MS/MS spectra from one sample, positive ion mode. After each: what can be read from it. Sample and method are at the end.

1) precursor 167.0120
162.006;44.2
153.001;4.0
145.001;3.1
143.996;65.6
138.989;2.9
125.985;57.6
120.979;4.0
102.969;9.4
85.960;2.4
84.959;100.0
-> Reads as inorganic or metal-containing ion. Retention time: 14.7 min.

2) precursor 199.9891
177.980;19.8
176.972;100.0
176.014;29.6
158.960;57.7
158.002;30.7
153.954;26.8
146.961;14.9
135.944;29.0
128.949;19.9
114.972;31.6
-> Reads as inorganic or metal-containing ion. Retention time: 14.9 min.

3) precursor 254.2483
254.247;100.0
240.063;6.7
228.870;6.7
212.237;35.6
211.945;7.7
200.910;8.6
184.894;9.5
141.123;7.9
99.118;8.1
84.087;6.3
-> Tentative composition C16H32NO+. Retention time: 14.6 min.

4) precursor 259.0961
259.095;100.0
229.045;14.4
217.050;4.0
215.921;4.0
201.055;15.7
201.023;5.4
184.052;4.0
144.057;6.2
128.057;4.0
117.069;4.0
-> Composition C15H15O4+; not identified further. Retention time: 15.0 min.

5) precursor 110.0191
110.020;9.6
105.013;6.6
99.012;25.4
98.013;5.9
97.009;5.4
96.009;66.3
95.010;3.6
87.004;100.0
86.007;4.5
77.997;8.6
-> Likely magnesium adduct ion: MgC2H7O2Na+. Retention time: 14.8 min.

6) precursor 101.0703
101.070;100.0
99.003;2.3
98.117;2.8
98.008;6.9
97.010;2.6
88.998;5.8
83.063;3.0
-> Composition C4H9N2O+; not identified further. A better scan would help confirm this. Retention time: 14.6 min.

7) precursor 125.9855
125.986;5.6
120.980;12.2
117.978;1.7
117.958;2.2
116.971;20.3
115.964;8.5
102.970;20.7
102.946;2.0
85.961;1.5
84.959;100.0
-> Reads as inorganic or metal-containing ion. Retention time: 14.7 min.

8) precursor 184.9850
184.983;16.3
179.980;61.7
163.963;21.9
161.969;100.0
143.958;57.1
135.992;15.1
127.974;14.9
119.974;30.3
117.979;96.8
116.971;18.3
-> Reads as inorganic or metal-containing ion. Retention time: 14.7 min.

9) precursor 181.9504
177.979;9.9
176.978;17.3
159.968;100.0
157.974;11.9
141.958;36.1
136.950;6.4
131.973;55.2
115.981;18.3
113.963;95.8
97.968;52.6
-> Reads as inorganic or metal-containing ion. Retention time: 15.0 min.

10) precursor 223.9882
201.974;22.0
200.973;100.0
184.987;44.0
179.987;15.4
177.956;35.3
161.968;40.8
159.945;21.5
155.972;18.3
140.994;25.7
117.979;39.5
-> Reads as inorganic or metal-containing ion. Retention time: 14.6 min.

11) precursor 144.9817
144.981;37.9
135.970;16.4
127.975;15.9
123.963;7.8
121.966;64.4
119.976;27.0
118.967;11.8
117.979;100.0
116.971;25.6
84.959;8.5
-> Reads as inorganic or metal-containing ion. Retention time: 14.7 min.

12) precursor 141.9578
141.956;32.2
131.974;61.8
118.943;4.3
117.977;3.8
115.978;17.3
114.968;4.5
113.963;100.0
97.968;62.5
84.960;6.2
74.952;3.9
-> Reads as inorganic or metal-containing ion. Retention time: 14.8 min.

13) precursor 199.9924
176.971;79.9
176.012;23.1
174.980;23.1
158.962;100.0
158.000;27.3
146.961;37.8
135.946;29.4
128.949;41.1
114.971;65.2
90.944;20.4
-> Reads as inorganic or metal-containing ion. Retention time: 15.0 min.

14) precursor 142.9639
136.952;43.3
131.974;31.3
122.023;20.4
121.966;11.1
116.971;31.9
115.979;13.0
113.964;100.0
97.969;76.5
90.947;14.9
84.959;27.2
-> Reads as inorganic or metal-containing ion. Retention time: 15.0 min.

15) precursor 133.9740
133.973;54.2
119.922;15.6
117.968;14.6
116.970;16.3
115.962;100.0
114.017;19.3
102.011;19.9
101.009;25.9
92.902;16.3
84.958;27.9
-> Reads as inorganic or metal-containing ion. A better scan would help confirm this. Retention time: 14.7 min.

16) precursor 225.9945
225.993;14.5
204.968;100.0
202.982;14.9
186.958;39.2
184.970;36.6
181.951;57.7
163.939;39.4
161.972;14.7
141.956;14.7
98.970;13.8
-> Reads as inorganic or metal-containing ion. A better scan would help confirm this. Retention time: 14.9 min.

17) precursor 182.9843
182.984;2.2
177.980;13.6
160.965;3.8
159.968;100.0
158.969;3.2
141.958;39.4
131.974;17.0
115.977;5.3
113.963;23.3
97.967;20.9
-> Reads as inorganic or metal-containing ion. Retention time: 14.8 min.

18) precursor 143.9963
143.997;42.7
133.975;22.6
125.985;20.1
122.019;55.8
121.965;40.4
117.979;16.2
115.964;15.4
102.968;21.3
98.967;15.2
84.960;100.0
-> Reads as inorganic or metal-containing ion. Retention time: 14.8 min.

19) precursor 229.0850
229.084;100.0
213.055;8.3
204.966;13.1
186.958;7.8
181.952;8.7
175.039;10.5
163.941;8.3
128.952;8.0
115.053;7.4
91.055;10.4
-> Tentative composition C14H13O3+. Retention time: 15.0 min.

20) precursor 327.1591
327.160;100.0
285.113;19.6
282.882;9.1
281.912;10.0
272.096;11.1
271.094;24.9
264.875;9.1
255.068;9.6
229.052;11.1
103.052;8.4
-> Tentative composition C20H23O4+. Retention time: 15.0 min.

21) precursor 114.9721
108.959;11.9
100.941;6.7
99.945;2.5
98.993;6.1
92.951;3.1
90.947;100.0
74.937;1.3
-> Reads as inorganic or metal-containing ion. Retention time: 15.0 min.

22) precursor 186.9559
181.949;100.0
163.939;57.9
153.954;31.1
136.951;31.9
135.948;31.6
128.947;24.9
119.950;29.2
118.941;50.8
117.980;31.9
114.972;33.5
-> Reads as inorganic or metal-containing ion. Retention time: 15.0 min.

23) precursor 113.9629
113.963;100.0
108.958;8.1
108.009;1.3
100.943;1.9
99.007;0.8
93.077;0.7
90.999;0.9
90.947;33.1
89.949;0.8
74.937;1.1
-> Reads as inorganic or metal-containing ion. Retention time: 14.8 min.

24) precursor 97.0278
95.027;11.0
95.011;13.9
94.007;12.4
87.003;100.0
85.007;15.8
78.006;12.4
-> Tentative composition C5H5O2+. A better scan would help confirm this. Much of the strong signal is not assigned to this ion. Retention time: 14.7 min.

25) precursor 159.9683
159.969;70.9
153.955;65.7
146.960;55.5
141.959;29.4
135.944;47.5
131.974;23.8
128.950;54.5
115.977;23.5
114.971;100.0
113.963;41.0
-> Reads as inorganic or metal-containing ion. Retention time: 14.9 min.

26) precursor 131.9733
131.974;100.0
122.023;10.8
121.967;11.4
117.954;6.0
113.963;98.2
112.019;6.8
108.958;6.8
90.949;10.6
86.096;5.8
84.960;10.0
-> Reads as inorganic or metal-containing ion. Retention time: 14.8 min.

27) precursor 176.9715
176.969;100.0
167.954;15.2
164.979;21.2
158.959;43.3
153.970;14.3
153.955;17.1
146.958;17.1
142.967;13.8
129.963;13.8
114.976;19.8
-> Tentative composition CH7O6P2+. Retention time: 14.8 min.

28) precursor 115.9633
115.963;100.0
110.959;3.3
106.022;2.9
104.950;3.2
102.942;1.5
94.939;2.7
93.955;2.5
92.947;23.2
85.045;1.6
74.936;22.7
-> Reads as inorganic or metal-containing ion. Retention time: 14.7 min.

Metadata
Sample origin: Citrus sinensis
MS platform: maXis 4G
Study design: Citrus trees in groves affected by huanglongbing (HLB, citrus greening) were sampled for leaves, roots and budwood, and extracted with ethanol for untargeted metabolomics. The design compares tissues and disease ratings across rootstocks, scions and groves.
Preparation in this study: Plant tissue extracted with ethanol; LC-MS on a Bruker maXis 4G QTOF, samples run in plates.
This injection: material: Leaf; health: Non-Survivor; strain: Ruby Red; hlb disease rating: 3; genotype: rootstock: 897 (Cleo x Flying Dragon Trifoliate)
Project: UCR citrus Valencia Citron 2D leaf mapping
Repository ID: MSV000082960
